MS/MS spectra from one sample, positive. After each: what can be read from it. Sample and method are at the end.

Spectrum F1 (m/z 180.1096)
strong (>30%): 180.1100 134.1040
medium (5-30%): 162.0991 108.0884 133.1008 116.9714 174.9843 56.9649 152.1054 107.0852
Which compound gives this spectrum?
Ion formula C11H15O2+; adduct and structure open. What was isolated is the M+1 isotope of that ion. RT 5.3 min.

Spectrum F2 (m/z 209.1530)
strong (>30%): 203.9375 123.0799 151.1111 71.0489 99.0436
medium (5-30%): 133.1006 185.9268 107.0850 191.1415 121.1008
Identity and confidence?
Likely formula C13H20O2 ([M+H]+, ion C13H21O2+). Estimated probability 0.76. RT 5.4 min.
Ranked candidates for C13H20O2 [M+H]+: CC(=O)C=CC12OC1(C)CCCC2(C)C 0.05 | CC(=O)C=CC1C(C)=CC(O)CC1(C)C 0.05 | other 0.90
Peak assignments: 191.1415 = C13H19O+ | 151.1111 = C10H15O+ | 133.1006 = C10H13+ | 123.0799 = C8H11O+ | 121.1008 = C9H13+ | 107.0850 = C8H11+ | 99.0436 = C5H7O2+ | 71.0489 = C4H7O+

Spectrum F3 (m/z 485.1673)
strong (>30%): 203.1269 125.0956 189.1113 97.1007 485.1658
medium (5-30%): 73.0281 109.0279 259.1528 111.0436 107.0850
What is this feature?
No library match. Formula candidates: C22H29O12+ (93% of fragment height). By mass alone: 107.0850 C8H11+, 97.1007 C7H13+, 73.0281 C3H5O2+. RT 5.4 min.

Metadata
Source given for the study: environmental samples
Preparation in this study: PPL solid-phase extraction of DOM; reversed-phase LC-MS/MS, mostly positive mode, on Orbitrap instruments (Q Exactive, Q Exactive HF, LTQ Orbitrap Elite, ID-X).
Sample: material: algae extract; extract: PPL solid-phase extraction; method: laboratory 16
Study: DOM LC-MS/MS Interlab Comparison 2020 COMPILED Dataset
